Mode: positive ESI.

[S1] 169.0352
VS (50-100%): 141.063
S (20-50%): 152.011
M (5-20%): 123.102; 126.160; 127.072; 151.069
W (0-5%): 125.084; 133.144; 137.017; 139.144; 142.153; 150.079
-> The ion is C5H5N4O3+. A better scan would help confirm this. Some main peaks are unassigned, so the spectrum may be mixed. Eluted at 3.4 min.

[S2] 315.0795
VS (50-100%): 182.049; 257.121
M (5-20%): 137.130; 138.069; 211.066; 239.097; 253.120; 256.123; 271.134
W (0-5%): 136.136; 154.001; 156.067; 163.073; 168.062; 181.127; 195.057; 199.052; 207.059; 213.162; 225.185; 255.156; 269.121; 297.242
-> The ion is C10H16N2NaO8+. A better scan would help confirm this. Some main peaks are unassigned, so the spectrum may be mixed. Eluted at 3.4 min.

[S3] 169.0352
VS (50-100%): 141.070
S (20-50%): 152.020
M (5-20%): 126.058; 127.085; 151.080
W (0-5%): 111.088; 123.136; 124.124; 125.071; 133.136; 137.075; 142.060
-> The ion is C5H5N4O3+. A better scan would help confirm this. Some main peaks are unassigned, so the spectrum may be mixed. Eluted at 3.4 min.

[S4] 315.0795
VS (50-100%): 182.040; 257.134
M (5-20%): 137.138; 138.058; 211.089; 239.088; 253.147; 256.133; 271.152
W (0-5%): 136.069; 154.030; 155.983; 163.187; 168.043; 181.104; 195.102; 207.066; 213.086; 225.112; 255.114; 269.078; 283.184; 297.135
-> Tentative composition C10H16N2NaO8+. Some main peaks are unassigned, so the spectrum may be mixed. Eluted at 3.4 min.

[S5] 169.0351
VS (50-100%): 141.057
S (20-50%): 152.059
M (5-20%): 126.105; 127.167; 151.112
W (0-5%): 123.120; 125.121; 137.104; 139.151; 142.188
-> The ion is C5H5N4O3+. A better scan would help confirm this. Some main peaks are unassigned, so the spectrum may be mixed. Eluted at 3.4 min.

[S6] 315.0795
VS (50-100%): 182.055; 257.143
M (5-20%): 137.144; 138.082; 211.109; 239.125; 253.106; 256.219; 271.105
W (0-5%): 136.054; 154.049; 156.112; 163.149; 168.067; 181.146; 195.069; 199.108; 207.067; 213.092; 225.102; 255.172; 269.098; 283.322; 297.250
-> Tentative composition C10H16N2NaO8+. A better scan would help confirm this. Some main peaks are unassigned, so the spectrum may be mixed. Eluted at 3.5 min.

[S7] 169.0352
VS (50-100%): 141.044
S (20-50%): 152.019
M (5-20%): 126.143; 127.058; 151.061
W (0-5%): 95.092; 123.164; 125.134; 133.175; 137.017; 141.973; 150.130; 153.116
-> The ion is C5H5N4O3+. A better scan would help confirm this. Some main peaks are unassigned, so the spectrum may be mixed. Eluted at 3.5 min.

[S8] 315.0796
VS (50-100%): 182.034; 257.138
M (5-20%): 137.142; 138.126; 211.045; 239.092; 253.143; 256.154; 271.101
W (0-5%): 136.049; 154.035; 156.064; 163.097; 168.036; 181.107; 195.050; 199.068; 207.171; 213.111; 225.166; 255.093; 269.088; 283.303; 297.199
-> Tentative composition C10H16N2NaO8+. A better scan would help confirm this. Some main peaks are unassigned, so the spectrum may be mixed. Eluted at 3.5 min.

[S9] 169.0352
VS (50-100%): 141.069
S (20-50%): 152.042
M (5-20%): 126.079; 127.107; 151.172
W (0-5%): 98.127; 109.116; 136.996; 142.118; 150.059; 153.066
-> The ion is C5H5N4O3+. A better scan would help confirm this. Some main peaks are unassigned, so the spectrum may be mixed. Eluted at 3.5 min.

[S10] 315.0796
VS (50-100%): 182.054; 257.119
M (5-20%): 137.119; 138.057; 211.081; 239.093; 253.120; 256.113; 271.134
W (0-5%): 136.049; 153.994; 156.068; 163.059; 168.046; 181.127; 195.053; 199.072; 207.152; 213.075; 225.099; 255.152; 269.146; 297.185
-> Tentative composition C10H16N2NaO8+. A better scan would help confirm this. Some main peaks are unassigned, so the spectrum may be mixed. Eluted at 3.5 min.

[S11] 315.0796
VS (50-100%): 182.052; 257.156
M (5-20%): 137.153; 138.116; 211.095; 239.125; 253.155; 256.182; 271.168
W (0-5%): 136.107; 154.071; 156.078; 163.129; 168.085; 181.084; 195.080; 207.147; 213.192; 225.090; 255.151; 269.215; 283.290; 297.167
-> Tentative composition C10H16N2NaO8+. A better scan would help confirm this. Some main peaks are unassigned, so the spectrum may be mixed. Eluted at 3.5 min.

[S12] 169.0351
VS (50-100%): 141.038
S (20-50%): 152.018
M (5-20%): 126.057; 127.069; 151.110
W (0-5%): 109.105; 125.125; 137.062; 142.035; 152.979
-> Tentative composition C5H5N4O3+. A better scan would help confirm this. Eluted at 3.5 min.

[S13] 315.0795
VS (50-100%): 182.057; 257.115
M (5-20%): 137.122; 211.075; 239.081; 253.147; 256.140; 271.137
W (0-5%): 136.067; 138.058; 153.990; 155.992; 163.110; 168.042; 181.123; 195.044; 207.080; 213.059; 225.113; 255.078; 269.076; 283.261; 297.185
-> Tentative composition C10H16N2NaO8+. A better scan would help confirm this. Some main peaks are unassigned, so the spectrum may be mixed. Eluted at 3.5 min.

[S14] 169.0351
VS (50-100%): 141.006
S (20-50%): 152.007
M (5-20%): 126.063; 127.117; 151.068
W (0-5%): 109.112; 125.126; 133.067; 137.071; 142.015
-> Likely Uric acid, O=c1[nH]c(=O)c2[nH]c(O)nc2[nH]1 (C5H4N4O3, [M+H]+). A better scan would help confirm this. Estimated probability 0.76. Eluted at 3.5 min.
Structure candidates for C5H4N4O3 [M+H]+, most likely first: Uric acid, O=c1[nH]c(=O)c2[nH]c(O)nc2[nH]1: 76% | other: 24%

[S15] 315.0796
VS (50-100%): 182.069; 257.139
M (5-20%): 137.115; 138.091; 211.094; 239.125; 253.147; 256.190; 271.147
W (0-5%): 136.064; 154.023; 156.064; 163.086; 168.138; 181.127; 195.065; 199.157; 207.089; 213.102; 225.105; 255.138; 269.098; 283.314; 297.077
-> The ion is C10H16N2NaO8+. A better scan would help confirm this. Some main peaks are unassigned, so the spectrum may be mixed. Eluted at 3.5 min.

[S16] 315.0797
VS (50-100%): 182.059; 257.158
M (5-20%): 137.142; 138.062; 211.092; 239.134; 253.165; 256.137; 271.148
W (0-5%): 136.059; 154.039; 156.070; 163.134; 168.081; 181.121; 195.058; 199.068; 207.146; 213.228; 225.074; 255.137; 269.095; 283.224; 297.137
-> Tentative composition C10H16N2NaO8+. A better scan would help confirm this. Some main peaks are unassigned, so the spectrum may be mixed. Eluted at 3.6 min.

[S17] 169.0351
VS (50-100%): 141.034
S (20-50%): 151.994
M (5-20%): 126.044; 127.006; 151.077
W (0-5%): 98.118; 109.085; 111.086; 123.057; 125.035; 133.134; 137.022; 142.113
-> Tentative composition C5H5N4O3+. A better scan would help confirm this. Some main peaks are unassigned, so the spectrum may be mixed. Eluted at 3.6 min.

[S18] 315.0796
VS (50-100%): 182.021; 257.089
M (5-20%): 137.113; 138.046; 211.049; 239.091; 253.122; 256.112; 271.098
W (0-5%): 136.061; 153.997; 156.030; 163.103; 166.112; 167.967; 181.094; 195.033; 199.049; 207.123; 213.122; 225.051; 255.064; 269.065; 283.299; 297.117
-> Likely EDTA, O=C(O)CN(CCN(CC(=O)O)CC(=O)O)CC(=O)O (C10H16N2O8, [M+Na]+). A better scan would help confirm this. Estimated probability 0.82. Eluted at 3.6 min.
Structure candidates for C10H16N2O8 [M+Na]+, most likely first: EDTA, O=C(O)CN(CCN(CC(=O)O)CC(=O)O)CC(=O)O: 82% | other: 18%

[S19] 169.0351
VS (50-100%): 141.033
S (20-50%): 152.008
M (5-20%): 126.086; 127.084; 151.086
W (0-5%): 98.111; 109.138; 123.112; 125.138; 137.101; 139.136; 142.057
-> Mass differences fit NH3 to 152.008. Tentative composition C5H5N4O3+. A better scan would help confirm this. Some main peaks are unassigned, so the spectrum may be mixed. Eluted at 3.6 min.

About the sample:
Species: Homo sapiens
Instrument: LTQ Orbitrap Velos (Thermo Scientific)
This injection: material: maternal plasma
Project: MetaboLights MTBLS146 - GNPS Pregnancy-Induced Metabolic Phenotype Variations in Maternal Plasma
